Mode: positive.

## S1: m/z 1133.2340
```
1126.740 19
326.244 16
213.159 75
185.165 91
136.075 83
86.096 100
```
Small ions: 136.075 C8H10NO+, 86.096 C5H12N+. Commonly read as 136.075 (tyrosine immonium), 86.096 (leucine or isoleucine immonium), though other structures fit. Elutes at 493 s.

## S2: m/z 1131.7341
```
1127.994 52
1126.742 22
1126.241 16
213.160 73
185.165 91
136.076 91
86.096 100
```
Small ions: 136.076 C8H10NO+, 86.096 C5H12N+. Commonly read as 136.076 (tyrosine immonium), 86.096 (leucine or isoleucine immonium), though other structures fit. Elutes at 491 s.

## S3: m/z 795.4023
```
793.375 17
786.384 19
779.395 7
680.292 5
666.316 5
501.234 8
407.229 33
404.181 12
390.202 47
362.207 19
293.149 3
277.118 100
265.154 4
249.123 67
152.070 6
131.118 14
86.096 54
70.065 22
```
Small ions: 152.070 C8H10NO2+, 131.118 C6H15N2O+, 86.096 C5H12N+, 70.065 C4H8N+. Commonly read as 86.096 (leucine or isoleucine immonium), 70.065 (proline immonium), though other structures fit. Elutes at 566 s.

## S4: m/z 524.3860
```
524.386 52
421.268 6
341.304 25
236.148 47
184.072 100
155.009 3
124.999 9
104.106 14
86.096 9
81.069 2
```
Small ions: 104.106 C5H14NO+, 86.096 C5H12N+. Elutes at 829 s.

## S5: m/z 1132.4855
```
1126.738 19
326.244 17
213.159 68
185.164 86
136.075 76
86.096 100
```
Small ions: 136.075 C8H10NO+, 86.096 C5H12N+. Commonly read as 136.075 (tyrosine immonium), 86.096 (leucine or isoleucine immonium), though other structures fit. Elutes at 491 s.

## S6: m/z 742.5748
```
460.399 21
184.072 100 = C5H15NO4P+
86.095 4 = C5H12N+
```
Ion C42H81NO7P+, likely [M+H]+ of C42H80NO7P; structure open. Elutes at 1389 s.

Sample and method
Organism or sample type: Orbicella faveolata
MS platform: impact II
Preparation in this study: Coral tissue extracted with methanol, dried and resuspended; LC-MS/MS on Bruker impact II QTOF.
Sample: setting: ECA; material: coral tissue extract; treatment: amoxicillin and epoxy; time: Summer
Dataset: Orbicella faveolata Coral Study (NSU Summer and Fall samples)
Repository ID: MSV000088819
